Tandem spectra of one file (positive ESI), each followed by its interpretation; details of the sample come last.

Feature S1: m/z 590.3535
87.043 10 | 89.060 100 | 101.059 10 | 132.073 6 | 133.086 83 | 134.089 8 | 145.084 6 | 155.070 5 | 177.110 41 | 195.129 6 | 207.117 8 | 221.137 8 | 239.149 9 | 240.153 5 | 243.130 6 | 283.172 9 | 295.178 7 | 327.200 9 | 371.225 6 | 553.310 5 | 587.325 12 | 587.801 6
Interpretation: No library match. Formula: undetermined. Fragments with one fitting formula: 155.070 C8H11O3+, 133.086 C6H13O3+, 89.060 C4H9O2+, 87.043 C4H7O2+. Observed at 3.2 min.

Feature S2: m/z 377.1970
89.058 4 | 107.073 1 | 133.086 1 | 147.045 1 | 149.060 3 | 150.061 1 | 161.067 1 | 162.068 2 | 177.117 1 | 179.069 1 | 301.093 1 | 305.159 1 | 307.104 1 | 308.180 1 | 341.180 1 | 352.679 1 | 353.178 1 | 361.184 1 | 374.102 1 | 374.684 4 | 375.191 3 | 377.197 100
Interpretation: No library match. Formula: undetermined. Fragments with one fitting formula: 133.086 C6H13O3+. Observed at 2.8 min.

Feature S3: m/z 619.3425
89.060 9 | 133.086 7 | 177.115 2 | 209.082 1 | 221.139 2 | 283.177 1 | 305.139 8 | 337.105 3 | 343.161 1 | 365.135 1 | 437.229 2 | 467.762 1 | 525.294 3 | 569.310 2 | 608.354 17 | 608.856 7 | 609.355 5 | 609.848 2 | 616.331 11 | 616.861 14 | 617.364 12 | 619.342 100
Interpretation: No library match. Formula: undetermined. Fragments with one fitting formula: 133.086 C6H13O3+, 89.060 C4H9O2+. Observed at 3.3 min.

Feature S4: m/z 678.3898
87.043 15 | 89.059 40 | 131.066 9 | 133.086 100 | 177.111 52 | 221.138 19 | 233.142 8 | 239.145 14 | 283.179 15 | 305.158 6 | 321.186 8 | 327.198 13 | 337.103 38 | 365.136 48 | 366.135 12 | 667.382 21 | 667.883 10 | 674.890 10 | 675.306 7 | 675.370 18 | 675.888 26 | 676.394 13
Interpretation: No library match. Formula: undetermined. Fragments with one fitting formula: 89.059 C4H9O2+, 87.043 C4H7O2+. Observed at 3.3 min.

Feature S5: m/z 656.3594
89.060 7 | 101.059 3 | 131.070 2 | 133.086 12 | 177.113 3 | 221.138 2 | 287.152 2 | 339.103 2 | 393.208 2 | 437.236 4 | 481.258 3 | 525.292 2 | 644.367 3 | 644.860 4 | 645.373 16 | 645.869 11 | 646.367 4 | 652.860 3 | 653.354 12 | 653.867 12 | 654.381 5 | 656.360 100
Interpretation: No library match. Formula: undetermined. Fragments with one fitting formula: 89.060 C4H9O2+. Observed at 3.3 min.

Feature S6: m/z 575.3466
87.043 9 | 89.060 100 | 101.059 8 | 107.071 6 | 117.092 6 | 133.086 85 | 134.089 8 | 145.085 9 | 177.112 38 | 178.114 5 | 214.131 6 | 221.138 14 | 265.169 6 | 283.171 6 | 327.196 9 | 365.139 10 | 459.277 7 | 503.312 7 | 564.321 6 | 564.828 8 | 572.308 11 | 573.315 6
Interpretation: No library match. Formula: undetermined. Fragments with one fitting formula: 133.086 C6H13O3+, 117.092 C6H13O2+, 107.071 C4H11O3+, 89.060 C4H9O2+. Observed at 3.3 min.

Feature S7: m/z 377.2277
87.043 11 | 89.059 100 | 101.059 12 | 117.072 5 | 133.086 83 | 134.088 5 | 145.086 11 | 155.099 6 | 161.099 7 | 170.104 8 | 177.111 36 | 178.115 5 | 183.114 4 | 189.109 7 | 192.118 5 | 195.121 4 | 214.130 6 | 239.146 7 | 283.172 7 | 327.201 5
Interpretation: Ion formula probably C17H33N2O7+. This spectrum alone may not be enough to confirm it. Estimated probability 0.52. Observed at 2.9 min.
Fragment ions: 177.111 C8H17O4+; 145.086 C7H13O3+; 133.086 C6H13O3+; 101.059 C5H9O2+; 89.059 C4H9O2+; 87.043 C4H7O2+

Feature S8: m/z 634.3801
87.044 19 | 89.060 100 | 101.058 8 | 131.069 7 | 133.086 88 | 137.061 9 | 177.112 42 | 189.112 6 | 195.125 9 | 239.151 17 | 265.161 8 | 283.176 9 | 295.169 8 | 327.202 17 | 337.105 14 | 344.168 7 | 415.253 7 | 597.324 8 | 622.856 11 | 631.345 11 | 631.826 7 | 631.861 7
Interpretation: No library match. Formula: undetermined. Fragments with one fitting formula: 133.086 C6H13O3+, 89.060 C4H9O2+, 87.044 C4H7O2+. Observed at 3.3 min.

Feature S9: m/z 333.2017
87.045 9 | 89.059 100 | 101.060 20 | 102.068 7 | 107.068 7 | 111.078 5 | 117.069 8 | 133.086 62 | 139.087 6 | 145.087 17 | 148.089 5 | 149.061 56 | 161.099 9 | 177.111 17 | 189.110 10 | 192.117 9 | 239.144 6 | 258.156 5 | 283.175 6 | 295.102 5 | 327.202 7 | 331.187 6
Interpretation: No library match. Formula: undetermined. Fragments with one fitting formula: 139.087 C7H11N2O+, 133.086 C6H13O3+, 117.069 C9H9+, 89.059 C4H9O2+. Observed at 2.8 min.

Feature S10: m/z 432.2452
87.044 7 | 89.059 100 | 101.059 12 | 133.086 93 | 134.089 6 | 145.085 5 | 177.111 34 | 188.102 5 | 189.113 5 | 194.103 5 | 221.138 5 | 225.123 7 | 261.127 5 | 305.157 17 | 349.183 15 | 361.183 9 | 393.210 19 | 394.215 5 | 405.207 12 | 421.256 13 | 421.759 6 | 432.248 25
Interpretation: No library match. Formula: undetermined. Fragments with one fitting formula: 89.059 C4H9O2+, 87.044 C4H7O2+. Observed at 3.0 min.

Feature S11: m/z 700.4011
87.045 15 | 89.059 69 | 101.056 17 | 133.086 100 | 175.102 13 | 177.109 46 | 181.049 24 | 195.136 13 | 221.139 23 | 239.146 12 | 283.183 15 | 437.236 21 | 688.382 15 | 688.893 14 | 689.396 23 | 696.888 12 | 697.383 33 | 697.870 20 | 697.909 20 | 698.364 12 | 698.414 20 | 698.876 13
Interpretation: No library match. Formula: undetermined. Fragments with one fitting formula: 133.086 C6H13O3+, 89.059 C4H9O2+, 87.045 C4H7O2+. Observed at 3.3 min.

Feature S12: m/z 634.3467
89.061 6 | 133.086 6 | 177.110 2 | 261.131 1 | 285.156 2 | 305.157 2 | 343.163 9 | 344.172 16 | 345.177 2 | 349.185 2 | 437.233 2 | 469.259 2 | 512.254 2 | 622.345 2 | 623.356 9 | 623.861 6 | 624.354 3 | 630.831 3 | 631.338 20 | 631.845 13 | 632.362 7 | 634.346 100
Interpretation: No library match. Formula: undetermined. Fragments with one fitting formula: 133.086 C6H13O3+, 89.061 C4H9O2+. Observed at 3.2 min.

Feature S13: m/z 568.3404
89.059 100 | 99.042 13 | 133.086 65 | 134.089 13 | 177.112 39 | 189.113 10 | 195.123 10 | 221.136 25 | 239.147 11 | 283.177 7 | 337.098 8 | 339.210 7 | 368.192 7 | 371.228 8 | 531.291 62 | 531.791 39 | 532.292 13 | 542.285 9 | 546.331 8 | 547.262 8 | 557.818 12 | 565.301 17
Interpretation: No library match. Formula: undetermined. Fragments with one fitting formula: 133.086 C6H13O3+, 89.059 C4H9O2+. Observed at 3.2 min.

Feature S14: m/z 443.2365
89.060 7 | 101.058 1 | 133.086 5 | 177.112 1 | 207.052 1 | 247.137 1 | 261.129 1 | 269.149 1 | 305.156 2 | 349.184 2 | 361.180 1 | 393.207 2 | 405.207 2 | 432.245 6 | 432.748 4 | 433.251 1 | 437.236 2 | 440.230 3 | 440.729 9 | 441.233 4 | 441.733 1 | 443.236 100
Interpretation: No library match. Formula: undetermined. Fragments with one fitting formula: 133.086 C6H13O3+, 89.060 C4H9O2+. Observed at 3.0 min.

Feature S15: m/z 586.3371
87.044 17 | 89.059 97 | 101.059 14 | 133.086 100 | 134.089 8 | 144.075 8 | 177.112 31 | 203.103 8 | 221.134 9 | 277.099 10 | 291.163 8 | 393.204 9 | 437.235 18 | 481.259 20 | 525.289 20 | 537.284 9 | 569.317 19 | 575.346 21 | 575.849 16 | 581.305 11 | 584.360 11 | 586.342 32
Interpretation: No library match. Formula: undetermined. Fragments with one fitting formula: 89.059 C4H9O2+, 87.044 C4H7O2+. Observed at 3.3 min.

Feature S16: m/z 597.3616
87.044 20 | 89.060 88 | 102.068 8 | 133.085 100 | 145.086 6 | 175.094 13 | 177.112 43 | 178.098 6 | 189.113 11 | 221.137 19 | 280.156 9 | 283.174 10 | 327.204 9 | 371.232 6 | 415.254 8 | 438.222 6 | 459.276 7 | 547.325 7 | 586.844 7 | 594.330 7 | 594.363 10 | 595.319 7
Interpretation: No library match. Formula: undetermined. Fragments with one fitting formula: 145.086 C7H13O3+, 89.060 C4H9O2+, 87.044 C4H7O2+. Observed at 3.3 min.

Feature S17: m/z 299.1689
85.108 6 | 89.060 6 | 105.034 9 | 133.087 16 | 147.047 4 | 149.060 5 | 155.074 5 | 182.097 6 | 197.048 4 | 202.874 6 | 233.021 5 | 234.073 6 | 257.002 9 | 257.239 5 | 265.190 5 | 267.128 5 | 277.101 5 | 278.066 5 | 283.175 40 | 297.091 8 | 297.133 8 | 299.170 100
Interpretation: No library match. Formula: undetermined. Fragments with one fitting formula: 89.060 C4H9O2+. Observed at 1.7 min.

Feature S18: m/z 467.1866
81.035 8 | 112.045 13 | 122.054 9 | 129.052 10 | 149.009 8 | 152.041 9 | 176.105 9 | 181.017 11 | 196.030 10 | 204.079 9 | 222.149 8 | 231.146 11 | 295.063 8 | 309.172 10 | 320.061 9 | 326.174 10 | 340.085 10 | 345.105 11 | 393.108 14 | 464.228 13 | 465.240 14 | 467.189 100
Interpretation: Ion formula probably C21H32NaO10+. Another ion of the same compound would help confirm this. Observed at 2.4 min.

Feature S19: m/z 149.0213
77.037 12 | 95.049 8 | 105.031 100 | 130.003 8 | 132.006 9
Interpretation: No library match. Formula: undetermined. Precursor loses CO2 to 105.031. Observed at 1.5 min.

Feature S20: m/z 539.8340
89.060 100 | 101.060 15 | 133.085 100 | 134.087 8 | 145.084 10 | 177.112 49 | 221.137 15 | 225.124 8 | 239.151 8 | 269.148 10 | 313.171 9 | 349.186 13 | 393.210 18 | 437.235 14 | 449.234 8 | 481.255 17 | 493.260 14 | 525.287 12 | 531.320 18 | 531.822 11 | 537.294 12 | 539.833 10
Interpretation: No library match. Formula: undetermined. Fragments with one fitting formula: 101.060 C5H9O2+, 89.060 C4H9O2+. Observed at 3.2 min.

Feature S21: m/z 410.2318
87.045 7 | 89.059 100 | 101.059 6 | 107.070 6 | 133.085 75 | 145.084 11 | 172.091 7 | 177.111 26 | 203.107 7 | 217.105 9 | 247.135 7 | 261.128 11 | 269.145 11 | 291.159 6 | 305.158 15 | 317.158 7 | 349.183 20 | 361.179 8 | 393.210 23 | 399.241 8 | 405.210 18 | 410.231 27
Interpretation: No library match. Formula candidates: C17H36N3O6S+ (score 0.10, explains 76%). Fragments with one fitting formula: 107.070 C4H11O3+, 89.059 C4H9O2+, 87.045 C4H7O2+. Observed at 2.9 min.

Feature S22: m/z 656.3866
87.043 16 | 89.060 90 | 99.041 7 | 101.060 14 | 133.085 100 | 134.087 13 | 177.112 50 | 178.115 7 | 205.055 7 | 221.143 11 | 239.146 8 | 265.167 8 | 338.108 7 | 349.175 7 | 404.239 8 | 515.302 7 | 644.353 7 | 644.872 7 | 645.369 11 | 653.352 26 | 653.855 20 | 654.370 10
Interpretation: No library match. Formula: undetermined. Fragments with one fitting formula: 101.060 C5H9O2+, 89.060 C4H9O2+, 87.043 C4H7O2+. Observed at 3.3 min.

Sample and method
Species: Homo sapiens
MS platform: maXis
Sample metadata: material: feces
Project: Danone fermentation study
Repository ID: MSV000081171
